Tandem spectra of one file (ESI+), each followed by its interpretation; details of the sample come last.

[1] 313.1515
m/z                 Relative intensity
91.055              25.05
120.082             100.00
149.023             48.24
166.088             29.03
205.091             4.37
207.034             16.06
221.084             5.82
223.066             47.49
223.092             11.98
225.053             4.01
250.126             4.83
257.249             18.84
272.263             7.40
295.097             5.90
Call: Small ions: 120.082 C8H10N+, 91.055 C7H7+. Often a marker: 120.082 (phenylalanine immonium), 91.055 (benzyl or tropylium); isomers are possible. No formula scored well. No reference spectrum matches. Retention 738 s.

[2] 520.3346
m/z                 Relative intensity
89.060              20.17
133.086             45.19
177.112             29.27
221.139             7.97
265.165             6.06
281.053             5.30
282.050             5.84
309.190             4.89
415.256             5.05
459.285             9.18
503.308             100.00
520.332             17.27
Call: [M+NH4]+ of C22H46O12, probably undecaethylene glycol, OCCOCCOCCOCCOCCOCCOCCOCCOCCOCCOCCO. Class: Organooxygen compounds. Retention 742 s.
Peak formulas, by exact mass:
  89.060 = C4H9O2+ from *CCOCCO
  133.086 = C6H13O3+ from *CCOCCOCCO
  177.112 = C8H17O4+ from *CCOCCOCCOCCO
  221.139 = C10H21O5+ from *CCOCCOCCOCCOCCO
  265.165 = C12H25O6+ from *CCOCCOCCOCCOCCOCCO
  415.256 = C18H39O10+ from *OCCOCCOCCOCCOCCOCCOCCOCCOCCO
  459.285 = C20H43O11+ from *OCCOCCOCCOCCOCCOCCOCCOCCOCCOCCO
  503.308 = C22H47O12+ (NH3 lost)
  520.332 = precursor
Chance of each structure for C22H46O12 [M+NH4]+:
  undecaethylene glycol, OCCOCCOCCOCCOCCOCCOCCOCCOCCOCCOCCO (0.84)
  other (0.16)

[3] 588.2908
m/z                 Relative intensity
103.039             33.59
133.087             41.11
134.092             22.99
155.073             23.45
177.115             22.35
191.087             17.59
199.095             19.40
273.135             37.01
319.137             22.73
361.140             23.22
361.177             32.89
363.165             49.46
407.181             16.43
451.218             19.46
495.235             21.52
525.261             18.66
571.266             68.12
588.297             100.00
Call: Neutral losses: NH3 to 571.266. Small ions: 103.039 C4H7O3+. Formula candidates: C30H42N3O9+ (96% of fragment height). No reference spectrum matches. Retention 759 s.

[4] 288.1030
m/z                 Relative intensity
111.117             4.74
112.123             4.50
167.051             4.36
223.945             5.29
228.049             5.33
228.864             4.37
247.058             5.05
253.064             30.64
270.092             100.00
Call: Neutral losses: H2O to 270.092. Formula candidates: C11H18N3O4S+ (44% of fragment height). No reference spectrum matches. Retention 783 s.

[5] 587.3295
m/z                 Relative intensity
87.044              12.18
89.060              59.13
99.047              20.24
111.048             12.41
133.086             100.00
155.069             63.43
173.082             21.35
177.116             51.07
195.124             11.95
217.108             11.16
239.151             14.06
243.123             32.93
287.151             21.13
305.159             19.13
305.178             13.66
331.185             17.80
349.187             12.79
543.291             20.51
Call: Ion formula probably C26H51O14+. Retention 757 s.
Peak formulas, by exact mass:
  87.044 = C4H7O2+
  89.060 = C4H9O2+
  133.086 = C6H13O3+
  173.082 = C8H13O4+
  195.124 = C8H19O5+
  217.108 = C10H17O5+
  239.151 = C10H23O6+
  243.123 = C12H19O5+
  287.151 = C14H23O6+
  305.159 = C14H25O7+
  305.178 = C18H25O4+
  349.187 = C16H29O8+

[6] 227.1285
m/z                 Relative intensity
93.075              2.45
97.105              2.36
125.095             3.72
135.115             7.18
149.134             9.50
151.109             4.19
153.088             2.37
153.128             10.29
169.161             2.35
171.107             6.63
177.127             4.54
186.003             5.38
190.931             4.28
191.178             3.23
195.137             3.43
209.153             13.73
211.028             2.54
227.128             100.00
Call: Ion formula probably C12H19O4+. Retention 777 s.

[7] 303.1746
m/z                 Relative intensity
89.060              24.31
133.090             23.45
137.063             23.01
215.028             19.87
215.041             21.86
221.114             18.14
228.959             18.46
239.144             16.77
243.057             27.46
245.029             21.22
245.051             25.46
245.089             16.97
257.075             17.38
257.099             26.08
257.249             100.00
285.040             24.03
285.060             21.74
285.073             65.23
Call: Small ions: 89.060 C4H9O2+. Often a marker: 89.060 (polyethylene glycol unit); isomers are possible. No formula scored well. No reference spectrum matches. Retention 782 s.

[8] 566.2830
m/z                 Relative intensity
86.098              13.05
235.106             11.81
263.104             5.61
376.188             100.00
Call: Ion formula probably C26H40N5O9+. Retention 779 s.
Peak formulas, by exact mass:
  86.098 = C5H12N+
  235.106 = C7H15N4O5+
  263.104 = C13H15N2O4+
Chance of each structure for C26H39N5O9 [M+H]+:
  CC(C)CC(NC(=O)C(Cc1ccccc1)NC(=O)C(N)CC(=O)O)C(=O)NC(C)C(=O)NC(C(=O)O)C(C)O (in silico) (0.11)
  other (0.89)

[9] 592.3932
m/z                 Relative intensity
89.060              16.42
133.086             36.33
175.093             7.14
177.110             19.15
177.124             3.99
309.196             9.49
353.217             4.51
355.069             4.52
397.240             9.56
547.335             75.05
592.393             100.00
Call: C26H58NO13+; most likely C26H54O13 as [M+NH4]+. No structure assigned. Retention 759 s.
Peak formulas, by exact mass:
  89.060 = C4H9O2+
  133.086 = C6H13O3+
  547.335 = C24H51O13+ (C2H7N lost)
  592.393 = precursor
Chance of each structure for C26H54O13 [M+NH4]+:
  CCOCCOCCOCCOCCOCCOCCOCCOCCOCCOCCOCCOCCO (0.45)
  OCCOCCOCCOCCOCCOCCCCOCCOCCOCCOCCOCCOCCO (0.22)
  other (0.33)

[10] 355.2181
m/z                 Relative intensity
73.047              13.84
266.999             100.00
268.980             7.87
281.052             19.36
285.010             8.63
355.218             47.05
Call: Likely siloxane background ion. Retention 747 s.

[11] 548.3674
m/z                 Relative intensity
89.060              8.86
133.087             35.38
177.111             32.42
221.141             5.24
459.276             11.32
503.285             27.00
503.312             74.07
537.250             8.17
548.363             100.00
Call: Neutral losses: C2H7N to 503.312. Small ions: 89.060 C4H9O2+. No formula scored well. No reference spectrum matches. Retention 745 s.

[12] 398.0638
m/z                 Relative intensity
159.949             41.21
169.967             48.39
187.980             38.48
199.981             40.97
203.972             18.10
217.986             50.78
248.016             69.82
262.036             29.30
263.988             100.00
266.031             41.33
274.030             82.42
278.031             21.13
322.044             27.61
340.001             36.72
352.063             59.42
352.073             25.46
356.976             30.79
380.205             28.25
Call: Formula candidates: C15H16N3O8S+ (83% of fragment height). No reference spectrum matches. Retention 792 s.

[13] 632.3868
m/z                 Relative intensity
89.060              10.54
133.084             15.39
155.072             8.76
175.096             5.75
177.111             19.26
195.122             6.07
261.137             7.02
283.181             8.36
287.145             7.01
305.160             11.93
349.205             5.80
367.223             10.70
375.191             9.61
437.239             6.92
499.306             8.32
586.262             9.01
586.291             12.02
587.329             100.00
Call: Neutral losses: C2H7N to 587.329. Small ions: 89.060 C4H9O2+. No formula scored well. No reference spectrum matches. Retention 758 s.

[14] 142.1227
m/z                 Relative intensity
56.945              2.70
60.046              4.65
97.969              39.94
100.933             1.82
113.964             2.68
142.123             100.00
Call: Ion formula probably C8H16NO+. Retention 750 s.

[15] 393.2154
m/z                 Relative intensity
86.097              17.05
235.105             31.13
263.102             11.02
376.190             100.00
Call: Neutral losses: NH3 to 376.190. Formula candidates: C19H29N4O5+ (96% of fragment height). If C19H29N4O5+: peaks explained: 376.190 C19H26N3O5+, 263.102 C13H15N2O4+, 235.105 C7H15N4O5+, 86.097 C5H12N+. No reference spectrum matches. Retention 774 s.

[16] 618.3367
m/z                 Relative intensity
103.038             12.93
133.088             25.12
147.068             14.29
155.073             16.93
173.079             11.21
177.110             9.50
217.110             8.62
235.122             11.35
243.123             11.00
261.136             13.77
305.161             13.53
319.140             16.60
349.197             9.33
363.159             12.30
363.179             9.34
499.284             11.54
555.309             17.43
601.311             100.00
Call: Neutral losses: NH3 to 601.311. Formula candidates: C32H48N3O9+ (96% of fragment height); C36H45FN3O5+ (100% of fragment height). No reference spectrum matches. Retention 764 s.

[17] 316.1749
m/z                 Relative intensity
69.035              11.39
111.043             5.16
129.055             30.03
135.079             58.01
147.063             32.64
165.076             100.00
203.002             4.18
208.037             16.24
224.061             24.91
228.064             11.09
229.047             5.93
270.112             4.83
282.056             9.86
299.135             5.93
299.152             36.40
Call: Small ions: 69.035 C4H5O+. No formula scored well. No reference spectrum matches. Retention 792 s.

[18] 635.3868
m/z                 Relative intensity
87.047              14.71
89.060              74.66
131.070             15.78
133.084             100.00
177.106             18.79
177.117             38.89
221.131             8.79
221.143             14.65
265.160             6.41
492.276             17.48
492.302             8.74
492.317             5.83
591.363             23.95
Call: Composition C28H59O15+; not identified further. Another ion of the same compound would help confirm this. Retention 785 s.

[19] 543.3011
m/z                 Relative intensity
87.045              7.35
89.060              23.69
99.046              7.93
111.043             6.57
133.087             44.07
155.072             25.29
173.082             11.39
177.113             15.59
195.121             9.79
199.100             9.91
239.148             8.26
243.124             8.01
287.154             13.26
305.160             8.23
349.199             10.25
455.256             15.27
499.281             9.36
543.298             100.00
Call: Small ions: 99.046 C5H7O2+, 89.060 C4H9O2+, 87.045 C4H7O2+. Often a marker: 89.060 (polyethylene glycol unit); isomers are possible. No formula scored well. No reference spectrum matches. Retention 742 s.

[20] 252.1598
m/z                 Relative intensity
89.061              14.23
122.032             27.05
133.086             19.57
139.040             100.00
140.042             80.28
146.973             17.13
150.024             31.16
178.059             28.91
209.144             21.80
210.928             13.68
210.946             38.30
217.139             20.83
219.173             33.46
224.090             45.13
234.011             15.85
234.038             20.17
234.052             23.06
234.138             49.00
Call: Small ions: 89.061 C4H9O2+. No formula scored well. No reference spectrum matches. Retention 745 s.

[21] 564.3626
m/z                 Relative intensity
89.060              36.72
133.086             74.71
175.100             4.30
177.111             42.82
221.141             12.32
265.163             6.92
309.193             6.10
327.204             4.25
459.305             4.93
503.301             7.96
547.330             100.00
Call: Ion formula probably C24H54NO13+. Another ion of the same compound would help confirm this. Retention 758 s.

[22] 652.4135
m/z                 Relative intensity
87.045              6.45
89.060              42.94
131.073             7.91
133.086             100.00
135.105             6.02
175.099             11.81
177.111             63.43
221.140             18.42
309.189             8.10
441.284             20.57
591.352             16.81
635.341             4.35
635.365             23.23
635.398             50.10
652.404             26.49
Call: [M+NH4]+ of C28H58O15, probably HO-PEG14-OH, OCCOCCOCCOCCOCCOCCOCCOCCOCCOCCOCCOCCOCCOCCO. Retention 786 s.
Peak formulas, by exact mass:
  87.045 = C4H7O2+
  89.060 = C4H9O2+ from *CCOCCO
  133.086 = C6H13O3+ from *CCOCCOCCO
  221.140 = C10H21O5+ from *CCOCCOCCOCCOCCO
  309.189 = C21H25O2+
Chance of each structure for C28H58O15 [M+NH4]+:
  HO-PEG14-OH, OCCOCCOCCOCCOCCOCCOCCOCCOCCOCCOCCOCCOCCOCCO (0.82)
  other (0.18)

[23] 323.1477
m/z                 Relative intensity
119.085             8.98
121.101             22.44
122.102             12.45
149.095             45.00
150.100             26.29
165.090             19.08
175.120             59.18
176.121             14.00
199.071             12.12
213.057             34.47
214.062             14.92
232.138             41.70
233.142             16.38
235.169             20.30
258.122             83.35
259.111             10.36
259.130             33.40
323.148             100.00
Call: Ion formula probably C17H23O6+. This spectrum alone may not be enough to confirm it. Retention 788 s.

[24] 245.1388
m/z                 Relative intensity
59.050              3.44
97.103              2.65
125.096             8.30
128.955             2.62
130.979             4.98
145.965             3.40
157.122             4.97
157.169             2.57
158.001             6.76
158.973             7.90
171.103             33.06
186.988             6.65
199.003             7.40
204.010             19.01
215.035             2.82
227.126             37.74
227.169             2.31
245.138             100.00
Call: Ion formula probably C12H21O5+. Retention 777 s.

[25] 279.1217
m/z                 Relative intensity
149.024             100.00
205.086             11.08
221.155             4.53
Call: Formula candidates: C15H19O5+ (71% of fragment height). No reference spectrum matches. Retention 743 s.

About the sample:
Acquired on: TripleTOF 5600
Run type: blank
Method: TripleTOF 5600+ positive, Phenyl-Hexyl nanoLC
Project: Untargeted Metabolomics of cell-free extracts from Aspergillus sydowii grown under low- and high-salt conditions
